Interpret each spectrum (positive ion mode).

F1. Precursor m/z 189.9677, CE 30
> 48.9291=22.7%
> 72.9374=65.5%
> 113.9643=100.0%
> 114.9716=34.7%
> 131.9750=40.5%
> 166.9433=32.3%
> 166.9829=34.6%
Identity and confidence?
Reads as inorganic or metal-containing ion. tR 59 s.

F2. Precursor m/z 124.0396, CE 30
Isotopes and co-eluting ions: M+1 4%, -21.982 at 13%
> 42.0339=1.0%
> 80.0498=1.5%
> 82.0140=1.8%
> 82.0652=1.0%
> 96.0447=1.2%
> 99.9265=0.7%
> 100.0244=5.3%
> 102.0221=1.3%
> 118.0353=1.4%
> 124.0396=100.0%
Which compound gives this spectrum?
Ion C6H6NO2+, likely [M+H]+ of C6H5NO2; structure open. tR 67 s.

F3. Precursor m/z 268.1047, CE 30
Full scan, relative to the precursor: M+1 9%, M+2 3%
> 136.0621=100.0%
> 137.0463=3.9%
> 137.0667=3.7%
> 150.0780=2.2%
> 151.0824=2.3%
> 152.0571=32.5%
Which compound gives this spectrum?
[M+H]+ of C10H13N5O4; best candidate, uncertain: Adenosine, Nc1ncnc2c1ncn2C1OC(CO)C(O)C1O. Class: Purine nucleosides. tR 68 s.
Peak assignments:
m/z 136.0621 C5H6N5+
m/z 152.0571 C5H6N5O+
Ranked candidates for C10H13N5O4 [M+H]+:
Adenosine, Nc1ncnc2c1ncn2C1OC(CO)C(O)C1O (67%)
none of these (33%)

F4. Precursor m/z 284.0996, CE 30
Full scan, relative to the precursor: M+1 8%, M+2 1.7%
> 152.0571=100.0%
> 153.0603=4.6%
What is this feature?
[M+H]+ of C10H13N5O5; a weak lead is Guanosine, Nc1nc2c(ncn2C2OC(CO)C(O)C2O)c(=O)[nH]1 or something close to it. tR 68 s.
Peak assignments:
m/z 152.0571 C5H6N5O+
Ranked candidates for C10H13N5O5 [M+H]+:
Guanosine, Nc1nc2c(ncn2C2OC(CO)C(O)C2O)c(=O)[nH]1 (23%)
Nc1c2ncn(C3OC(CO)C(O)C3O)c2nc[n+]1[O-] (5%)
Crotonoside, Nc1nc(O)nc2c1ncn2C1OC(CO)C(O)C1O (3%)
none of these (69%)

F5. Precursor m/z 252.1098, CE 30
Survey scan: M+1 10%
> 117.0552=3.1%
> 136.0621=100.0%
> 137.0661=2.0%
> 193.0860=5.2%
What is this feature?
[M+H]+ of C10H13N5O3; best candidate, uncertain: Deoxyadenosine, Nc1ncnc2c1ncn2C1CC(O)C(CO)O1. tR 69 s.
Peak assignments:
m/z 136.0621 C5H6N5+
Ranked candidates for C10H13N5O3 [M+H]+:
Deoxyadenosine, Nc1ncnc2c1ncn2C1CC(O)C(CO)O1 (56%)
5'-deoxyadenosine, CC1OC(n2cnc3c(N)ncnc32)C(O)C1O (5%)
none of these (39%)

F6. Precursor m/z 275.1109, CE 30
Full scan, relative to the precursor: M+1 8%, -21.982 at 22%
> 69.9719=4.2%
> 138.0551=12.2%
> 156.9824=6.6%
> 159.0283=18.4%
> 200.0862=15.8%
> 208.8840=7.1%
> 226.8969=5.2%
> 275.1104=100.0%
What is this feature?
The ion is C10H20NaO7+. This ion alone may not settle the call. tR 69 s.

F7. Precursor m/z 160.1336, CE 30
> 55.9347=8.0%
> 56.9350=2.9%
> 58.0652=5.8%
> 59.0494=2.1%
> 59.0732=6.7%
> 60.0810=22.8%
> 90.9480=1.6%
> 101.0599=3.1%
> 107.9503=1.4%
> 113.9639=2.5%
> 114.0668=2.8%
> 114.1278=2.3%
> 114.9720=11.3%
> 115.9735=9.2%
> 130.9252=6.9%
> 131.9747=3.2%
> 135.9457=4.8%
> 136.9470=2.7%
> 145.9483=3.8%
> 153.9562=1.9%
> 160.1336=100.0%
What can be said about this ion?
The ion is C8H18NO2+. The spectrum may be mixed. tR 69 s.

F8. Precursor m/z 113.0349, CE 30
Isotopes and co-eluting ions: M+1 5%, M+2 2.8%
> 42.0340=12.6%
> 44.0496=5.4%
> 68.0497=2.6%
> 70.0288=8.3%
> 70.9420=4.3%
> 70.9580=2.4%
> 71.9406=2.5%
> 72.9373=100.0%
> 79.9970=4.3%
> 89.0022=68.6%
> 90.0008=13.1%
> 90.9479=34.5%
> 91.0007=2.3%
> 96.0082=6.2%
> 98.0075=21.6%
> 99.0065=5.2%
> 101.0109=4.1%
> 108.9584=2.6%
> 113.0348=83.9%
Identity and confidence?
The ion is C4H5N2O2+. Some main peaks are unassigned, so the spectrum may be mixed. tR 69 s.

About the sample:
MS platform: Thermo Orbitrap Exploris 120
This injection: material: sterilized milk culture; method: positive ion mode; group: thermophile; strain: isolate DR1; treatment: thermophilic isolate inoculated, 55 C for 48 hours; chromatography: Reversed phase; ACQUITY UPLC HSS T3 (150 x 2.1mm,1.8um)
Project: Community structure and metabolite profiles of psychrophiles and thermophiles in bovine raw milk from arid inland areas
